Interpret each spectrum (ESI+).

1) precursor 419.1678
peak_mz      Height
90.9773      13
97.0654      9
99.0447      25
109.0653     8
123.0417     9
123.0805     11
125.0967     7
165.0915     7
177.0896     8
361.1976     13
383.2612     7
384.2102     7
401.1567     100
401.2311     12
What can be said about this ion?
C20H28NaO8+; most likely C20H28O8 as [M+Na]+. No structure assigned. RT 6.8 min.

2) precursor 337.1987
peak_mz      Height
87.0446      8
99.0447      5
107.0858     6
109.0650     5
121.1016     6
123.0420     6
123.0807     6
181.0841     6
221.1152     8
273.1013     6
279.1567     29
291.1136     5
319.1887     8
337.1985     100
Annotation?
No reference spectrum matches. Ranked ion formulas (unconfirmed): C17H30NaO5+ 0.42. Mass differences fit H2O to 319.1887. By mass alone: 123.0807 C8H11O+, 121.1016 C9H13+, 109.0650 C7H9O+, 107.0858 C8H11+, 99.0447 C5H7O2+, 87.0446 C4H7O2+. RT 6.9 min.

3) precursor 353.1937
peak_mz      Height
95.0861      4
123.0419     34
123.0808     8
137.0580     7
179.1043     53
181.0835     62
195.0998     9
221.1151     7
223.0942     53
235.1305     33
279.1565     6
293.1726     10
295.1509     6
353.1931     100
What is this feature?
C17H30NaO6+; most likely C17H30O6 as [M+Na]+. No structure assigned. RT 6.9 min.
Annotated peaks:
  95.0861 = C7H11+
  123.0419 = C5H8NaO2+
  123.0808 = C8H11O+
  137.0580 = C6H10NaO2+
  179.1043 = C9H16NaO2+ (C8H14O4 lost)
  181.0835 = C8H14NaO3+ (C9H16O3 lost)
  195.0998 = C9H16NaO3+ (C8H14O3 lost)
  221.1151 = C11H18NaO3+ (C6H12O3 lost)
  223.0942 = C10H16NaO4+ (C7H14O2 lost)
  235.1305 = C12H20NaO3+ (C5H10O3 lost)
  279.1565 = C14H24NaO4+ (C3H6O2 lost)
  293.1726 = C15H26NaO4+ (C2H4O2 lost)
  353.1931 = C17H30NaO6+ (precursor)

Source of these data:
Sample origin: Pseudo-nitzschia delicatissima
MS platform: Q Exactive
Study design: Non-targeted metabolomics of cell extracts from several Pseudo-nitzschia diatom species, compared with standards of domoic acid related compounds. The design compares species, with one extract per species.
Material: cell extract
Extract: 20% methanol
Method: Q Exactive, positive mode, top5 DDA
Title: Pseudonitzschia Cell Extracts 191228
MassIVE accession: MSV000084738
